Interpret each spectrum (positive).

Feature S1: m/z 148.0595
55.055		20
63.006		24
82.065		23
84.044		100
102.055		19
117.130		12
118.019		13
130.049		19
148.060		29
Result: Neutral losses: H2O to 130.049, CH2O2 to 102.055, CH2O2 + H2O to 84.044. Low-mass fragments fit 102.055 C4H8NO2+, 84.044 C4H6NO+, 82.065 C5H8N+. Commonly read as 84.044 (glutamate or glutamine fragment), though other structures fit. Retention time: 9.6 min. Collision energy 30.

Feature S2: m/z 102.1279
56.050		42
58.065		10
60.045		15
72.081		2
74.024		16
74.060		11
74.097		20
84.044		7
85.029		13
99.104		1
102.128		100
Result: Likely formula C6H15N ([M+H]+, ion C6H16N+). The spectrum may be mixed. Retention time: 9.6 min. Collision energy 30.

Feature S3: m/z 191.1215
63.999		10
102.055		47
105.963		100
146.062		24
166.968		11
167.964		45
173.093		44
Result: Reads as inorganic or metal-containing ion. A better scan would help confirm this. Retention time: 9.6 min. Collision energy 30.

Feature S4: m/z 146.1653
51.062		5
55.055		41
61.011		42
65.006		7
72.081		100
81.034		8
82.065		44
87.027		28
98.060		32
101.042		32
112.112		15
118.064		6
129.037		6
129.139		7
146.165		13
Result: Likely spermidine, NCCCCNCCCN or a close isomer (C7H19N3, [M+H]+). The spectrum may be mixed. Retention time: 9.6 min. Collision energy 30.

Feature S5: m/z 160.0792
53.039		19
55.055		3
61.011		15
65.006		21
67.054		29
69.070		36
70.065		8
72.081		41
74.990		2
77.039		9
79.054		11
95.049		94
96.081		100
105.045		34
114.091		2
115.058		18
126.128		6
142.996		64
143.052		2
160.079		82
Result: Tentatively 6-methylsulfinylhexanenitrile, C[S+]([O-])CCCCCC#N (C7H13NOS, [M+H]+). Retention time: 9.6 min. Collision energy 30.
Possible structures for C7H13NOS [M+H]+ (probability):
6-methylsulfinylhexanenitrile, C[S+]([O-])CCCCCC#N, p=0.51
6-(methylthio)hexanenitrile oxide, CSCCCCCC#[N+][O-], p=0.07
none of these, p=0.42
Peak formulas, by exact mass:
m/z 53.039 C4H5+
m/z 61.011 C2H5S+ (loss of C5H9NO)
m/z 65.006 CH5OS+ (loss of C6H9N)
m/z 67.054 C5H7+ (loss of C2H7NOS)
m/z 69.070 C5H9+ (loss of C2H5NOS)
m/z 70.065 C4H8N+ (loss of C3H6OS)
m/z 72.081 C4H10N+ (loss of C3H4OS)
m/z 77.039 C6H5+ (loss of CH9NOS)
m/z 79.054 C6H7+ (loss of CH7NOS)
m/z 95.049 C6H7O+ (loss of CH7NS)
m/z 96.081 C6H10N+ (loss of CH4OS)
m/z 115.058 C6H11S+ (loss of CH3NO)
m/z 160.079 C7H14NOS+ (precursor)

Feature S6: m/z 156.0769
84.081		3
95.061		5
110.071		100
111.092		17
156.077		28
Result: Likely histidine, NC(Cc1c[nH]cn1)C(=O)O (C6H9N3O2, [M+H]+). Class: Carboxylic acids and derivatives. Retention time: 9.6 min. Collision energy 30.
Possible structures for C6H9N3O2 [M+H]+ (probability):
histidine, NC(Cc1c[nH]cn1)C(=O)O, p=0.78
none of these, p=0.22
Peak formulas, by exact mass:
m/z 95.061 C5H7N2+ (loss of CH3NO2)
m/z 110.071 C5H8N3+ histidine immonium
m/z 156.077 C6H10N3O2+ (precursor)

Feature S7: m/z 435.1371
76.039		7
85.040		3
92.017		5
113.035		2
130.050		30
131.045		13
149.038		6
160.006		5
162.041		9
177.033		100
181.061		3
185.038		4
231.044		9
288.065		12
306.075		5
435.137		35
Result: Candidate ion formulas, none certain: C16H27N4O6S2+, score 0.66. The first would be C16H26N4O6S2 as [M+H]+. Under C16H27N4O6S2+: fragments: 306.075 C10H16N3O6S+, 288.065 C10H14N3O5S+, 160.006 C5H6NO3S+, 131.045 C4H7N2O3+, 130.050 C5H8NO3+, 92.017 C2H6NOS+, 76.039 C2H6NO2+. Retention time: 9.7 min. Collision energy 30.

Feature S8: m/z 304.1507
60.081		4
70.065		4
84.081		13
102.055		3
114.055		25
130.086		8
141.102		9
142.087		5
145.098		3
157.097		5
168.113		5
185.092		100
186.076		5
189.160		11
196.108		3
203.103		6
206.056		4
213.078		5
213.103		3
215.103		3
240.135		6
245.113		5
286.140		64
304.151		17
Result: Tentatively Nicotianamine, NC(CCNC(CCN1CCC1C(=O)O)C(=O)O)C(=O)O (C12H21N3O6, [M+H]+). Retention time: 9.7 min. Collision energy 30.
Possible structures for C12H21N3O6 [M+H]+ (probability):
Nicotianamine, NC(CCNC(CCN1CCC1C(=O)O)C(=O)O)C(=O)O, p=0.58
none of these, p=0.42
Peak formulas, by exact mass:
m/z 60.081 C3H10N+
m/z 84.081 C5H10N+
m/z 114.055 C5H8NO2+
m/z 130.086 C6H12NO2+
m/z 141.102 C7H13N2O+
m/z 142.087 C7H12NO2+
m/z 157.097 C7H13N2O2+
m/z 168.113 C8H14N3O+
m/z 185.092 C8H13N2O3+
m/z 186.076 C8H12NO4+
m/z 189.160 C9H21N2O2+
m/z 203.103 C8H15N2O4+
m/z 206.056 C9H8N3O3+ (loss of C3H14O3)
m/z 240.135 C11H18N3O3+ (loss of CH2O2 + H2O)
m/z 245.113 C10H17N2O5+ (loss of C2H5NO)
m/z 286.140 C12H20N3O5+ (loss of H2O)
m/z 304.151 C12H22N3O6+ (precursor)

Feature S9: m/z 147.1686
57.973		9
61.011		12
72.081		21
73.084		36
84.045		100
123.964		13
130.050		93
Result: Composition C7H20N3+; not identified further. The selected precursor is its M+1 isotope peak. The spectrum may be mixed. Retention time: 9.7 min. Collision energy 30.

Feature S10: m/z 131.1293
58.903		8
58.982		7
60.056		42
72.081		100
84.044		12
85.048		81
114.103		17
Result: Likely Agmatine, N=C(N)NCCCCN or a close isomer (C5H14N4, [M+H]+). Class: Organonitrogen compounds. Retention time: 9.7 min. Collision energy 30.
Possible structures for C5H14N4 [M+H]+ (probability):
Agmatine, N=C(N)NCCCCN, p=0.45
none of these, p=0.55
Peak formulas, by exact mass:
m/z 72.081 C4H10N+ (loss of CH5N3)
m/z 114.103 C5H12N3+ (loss of NH3)

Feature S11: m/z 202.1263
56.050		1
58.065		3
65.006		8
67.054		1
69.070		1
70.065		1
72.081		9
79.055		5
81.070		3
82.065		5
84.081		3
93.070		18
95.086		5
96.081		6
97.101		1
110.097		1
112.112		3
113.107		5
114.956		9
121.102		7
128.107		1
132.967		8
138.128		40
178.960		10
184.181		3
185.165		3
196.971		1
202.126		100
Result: Likely 9-methanesulfinylnonanenitrile, C[S+]([O-])CCCCCCCCC#N (C10H19NOS, [M+H]+). Class: Sulfoxides. Retention time: 9.7 min. Collision energy 30.
Possible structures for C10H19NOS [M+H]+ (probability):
9-methanesulfinylnonanenitrile, C[S+]([O-])CCCCCCCCC#N, p=0.77
none of these, p=0.23
Peak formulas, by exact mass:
m/z 58.065 C3H8N+
m/z 65.006 CH5OS+
m/z 72.081 C4H10N+
m/z 79.055 C6H7+
m/z 81.070 C6H9+
m/z 82.065 C5H8N+ from *CCCCC#N
m/z 84.081 C5H10N+ from *CCCCC#N
m/z 93.070 C7H9+
m/z 95.086 C7H11+
m/z 96.081 C6H10N+ from *CCCCCC#N
m/z 112.112 C7H14N+ from *CCCCCCC#N
m/z 121.102 C9H13+ (loss of CH7NOS)
m/z 138.128 C9H16N+ from *CCCCCCCCC#N
m/z 202.126 C10H20NOS+ (precursor)

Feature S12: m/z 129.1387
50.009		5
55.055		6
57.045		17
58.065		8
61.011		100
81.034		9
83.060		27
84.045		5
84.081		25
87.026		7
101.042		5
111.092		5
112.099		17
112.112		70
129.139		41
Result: Composition C7H17N2+; not identified further. Another ion of the same compound would help confirm this. The spectrum may be mixed. Retention time: 9.7 min. Collision energy 30.

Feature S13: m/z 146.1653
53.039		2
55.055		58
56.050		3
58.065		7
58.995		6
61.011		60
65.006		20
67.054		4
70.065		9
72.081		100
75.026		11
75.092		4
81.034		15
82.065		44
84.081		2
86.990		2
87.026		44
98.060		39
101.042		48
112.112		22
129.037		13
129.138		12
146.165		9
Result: Likely spermidine, NCCCCNCCCN or a close isomer (C7H19N3, [M+H]+). Much of the strong signal is not assigned to this ion. The spectrum may be mixed. Retention time: 9.7 min. Collision energy 30.

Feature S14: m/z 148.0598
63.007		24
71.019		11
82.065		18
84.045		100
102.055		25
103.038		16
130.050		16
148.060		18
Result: Neutral losses: H2O to 130.050, CH3NO to 103.038, CH2O2 to 102.055, CH2O2 + H2O to 84.045. Low-mass fragments fit 130.050 C5H8NO3+, 102.055 C4H8NO2+, 84.045 C4H6NO+, 82.065 C5H8N+. Commonly read as 84.045 (glutamate or glutamine fragment), though other structures fit. Retention time: 9.7 min. Collision energy 30.

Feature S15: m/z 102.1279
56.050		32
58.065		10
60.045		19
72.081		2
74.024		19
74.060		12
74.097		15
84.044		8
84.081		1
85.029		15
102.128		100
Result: Likely formula C6H15N ([M+H]+, ion C6H16N+). The spectrum may be mixed. Retention time: 9.7 min. Collision energy 30.

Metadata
Source: Arabidopsis thaliana
Instrument: Thermo Q Exactive HF hybrid Orbitrap
Material: plant tissue
Method: HILIC amide, positive mode
Study: Arabidopsis Nit1 knockout metabolomics
